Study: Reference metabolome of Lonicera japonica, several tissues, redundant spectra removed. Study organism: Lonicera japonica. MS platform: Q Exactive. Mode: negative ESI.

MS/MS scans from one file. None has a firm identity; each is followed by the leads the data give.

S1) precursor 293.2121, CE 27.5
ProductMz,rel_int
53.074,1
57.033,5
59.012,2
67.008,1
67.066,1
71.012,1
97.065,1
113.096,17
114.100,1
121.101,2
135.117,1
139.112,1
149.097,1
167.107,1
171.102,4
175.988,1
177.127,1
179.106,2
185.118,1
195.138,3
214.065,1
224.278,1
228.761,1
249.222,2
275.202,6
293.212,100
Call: Ion formula probably C18H29O3-. The call may need more than this one scan.

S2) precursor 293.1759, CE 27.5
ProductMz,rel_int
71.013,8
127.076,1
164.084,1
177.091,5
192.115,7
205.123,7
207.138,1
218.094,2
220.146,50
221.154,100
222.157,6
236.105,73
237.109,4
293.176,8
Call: Ion formula probably C17H25O4-. The call may need more than this one scan.

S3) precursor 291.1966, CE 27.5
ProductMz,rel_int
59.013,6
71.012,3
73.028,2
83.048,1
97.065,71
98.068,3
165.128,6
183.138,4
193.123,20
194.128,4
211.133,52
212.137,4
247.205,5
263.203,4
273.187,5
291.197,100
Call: Ion formula probably C18H27O3-. The call may need more than this one scan.

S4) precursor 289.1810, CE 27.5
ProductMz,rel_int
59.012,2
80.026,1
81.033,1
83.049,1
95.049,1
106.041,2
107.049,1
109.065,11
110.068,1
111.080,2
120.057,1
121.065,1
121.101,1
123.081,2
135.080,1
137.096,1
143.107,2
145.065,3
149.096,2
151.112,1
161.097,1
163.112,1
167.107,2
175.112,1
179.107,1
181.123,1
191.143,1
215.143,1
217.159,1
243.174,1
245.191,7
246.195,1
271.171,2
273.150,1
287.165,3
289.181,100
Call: Losses from the precursor: H2O to 271.171. Low-mass fragments fit 80.026 C3H2N3-. Formula: undetermined. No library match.

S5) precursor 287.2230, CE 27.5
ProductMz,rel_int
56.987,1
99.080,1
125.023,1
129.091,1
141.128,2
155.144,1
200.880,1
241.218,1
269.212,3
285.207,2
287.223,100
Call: Losses from the precursor: H2O to 269.212, CH2O2 to 241.218. Formula: undetermined. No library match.

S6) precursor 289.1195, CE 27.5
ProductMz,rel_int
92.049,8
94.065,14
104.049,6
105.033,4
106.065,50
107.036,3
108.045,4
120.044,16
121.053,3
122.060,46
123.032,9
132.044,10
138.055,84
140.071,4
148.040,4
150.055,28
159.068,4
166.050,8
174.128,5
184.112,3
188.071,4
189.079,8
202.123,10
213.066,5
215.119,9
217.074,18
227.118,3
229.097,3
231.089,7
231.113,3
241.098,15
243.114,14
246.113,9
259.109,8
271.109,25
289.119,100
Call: Losses from the precursor: H2O to 271.109, CH2O2 to 243.114, C2H2O3 to 215.119. Formula: undetermined. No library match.

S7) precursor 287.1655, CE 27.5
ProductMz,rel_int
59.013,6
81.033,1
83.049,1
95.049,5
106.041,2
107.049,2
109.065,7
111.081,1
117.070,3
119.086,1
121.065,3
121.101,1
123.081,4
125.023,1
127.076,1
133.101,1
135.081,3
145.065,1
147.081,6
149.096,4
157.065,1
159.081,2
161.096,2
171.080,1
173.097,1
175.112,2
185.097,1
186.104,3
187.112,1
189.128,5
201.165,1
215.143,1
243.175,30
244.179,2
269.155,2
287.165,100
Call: Losses from the precursor: CO2 to 243.175. Formula: undetermined. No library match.

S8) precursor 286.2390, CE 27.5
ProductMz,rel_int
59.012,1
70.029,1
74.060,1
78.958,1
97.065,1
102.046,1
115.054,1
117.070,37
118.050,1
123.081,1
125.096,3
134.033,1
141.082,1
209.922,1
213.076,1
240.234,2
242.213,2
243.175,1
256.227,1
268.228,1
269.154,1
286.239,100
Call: Ion formula probably C16H32NO3-.

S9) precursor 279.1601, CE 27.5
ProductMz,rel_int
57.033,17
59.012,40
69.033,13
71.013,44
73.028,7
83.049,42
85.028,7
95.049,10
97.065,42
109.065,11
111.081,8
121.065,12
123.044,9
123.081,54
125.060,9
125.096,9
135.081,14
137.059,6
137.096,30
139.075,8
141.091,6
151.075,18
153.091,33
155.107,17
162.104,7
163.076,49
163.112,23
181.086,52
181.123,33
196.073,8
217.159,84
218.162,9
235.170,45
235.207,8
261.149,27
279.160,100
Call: Losses from the precursor: H2O to 261.149, CO2 to 235.170. Low-mass fragments fit 162.104 C9H12N3-. Formula: undetermined. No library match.

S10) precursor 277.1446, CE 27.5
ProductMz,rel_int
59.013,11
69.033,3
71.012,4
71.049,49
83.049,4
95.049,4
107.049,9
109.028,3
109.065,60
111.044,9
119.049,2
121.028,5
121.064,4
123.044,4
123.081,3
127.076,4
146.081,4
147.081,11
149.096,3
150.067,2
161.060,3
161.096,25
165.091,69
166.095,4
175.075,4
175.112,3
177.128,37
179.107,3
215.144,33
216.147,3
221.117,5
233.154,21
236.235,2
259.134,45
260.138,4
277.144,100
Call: Losses from the precursor: H2O to 259.134, CO2 to 233.154. Formula: undetermined. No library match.

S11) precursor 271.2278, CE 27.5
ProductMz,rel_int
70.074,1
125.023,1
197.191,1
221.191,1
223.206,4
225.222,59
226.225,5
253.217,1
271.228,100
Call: Ion formula C16H31O3-; adduct and structure open.

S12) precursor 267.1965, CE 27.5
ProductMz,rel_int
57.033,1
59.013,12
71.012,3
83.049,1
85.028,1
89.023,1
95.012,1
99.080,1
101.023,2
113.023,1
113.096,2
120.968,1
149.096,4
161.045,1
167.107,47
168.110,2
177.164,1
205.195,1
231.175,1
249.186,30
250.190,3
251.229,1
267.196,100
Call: Ion formula probably C16H27O3-. The call may need more than this one scan.

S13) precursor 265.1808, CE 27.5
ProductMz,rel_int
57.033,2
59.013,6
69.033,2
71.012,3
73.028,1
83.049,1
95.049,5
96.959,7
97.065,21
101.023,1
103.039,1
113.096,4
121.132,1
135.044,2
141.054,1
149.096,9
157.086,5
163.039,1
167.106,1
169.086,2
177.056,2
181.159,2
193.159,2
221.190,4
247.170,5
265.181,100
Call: Losses from the precursor: H2O to 247.170, CO2 to 221.190. Formula: undetermined. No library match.

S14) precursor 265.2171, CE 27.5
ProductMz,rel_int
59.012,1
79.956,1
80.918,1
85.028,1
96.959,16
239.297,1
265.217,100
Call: Ion formula probably C17H29O2-.

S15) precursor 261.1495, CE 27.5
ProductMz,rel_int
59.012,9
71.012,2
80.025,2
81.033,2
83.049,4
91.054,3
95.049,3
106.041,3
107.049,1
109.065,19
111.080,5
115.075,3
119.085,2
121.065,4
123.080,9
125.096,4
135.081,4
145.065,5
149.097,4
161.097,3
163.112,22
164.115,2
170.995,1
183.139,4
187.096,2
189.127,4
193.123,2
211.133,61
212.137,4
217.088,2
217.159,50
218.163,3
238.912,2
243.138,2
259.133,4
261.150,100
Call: Likely formula C16H22O3 ([M-H]-, ion C16H21O3-).

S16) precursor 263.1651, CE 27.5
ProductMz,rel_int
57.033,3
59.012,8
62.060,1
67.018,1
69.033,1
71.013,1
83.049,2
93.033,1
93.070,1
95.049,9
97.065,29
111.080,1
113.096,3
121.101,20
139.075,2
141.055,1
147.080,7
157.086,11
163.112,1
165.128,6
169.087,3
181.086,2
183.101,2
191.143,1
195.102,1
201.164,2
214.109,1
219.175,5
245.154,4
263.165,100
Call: Losses from the precursor: H2O to 245.154, CO2 to 219.175. Formula: undetermined. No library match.
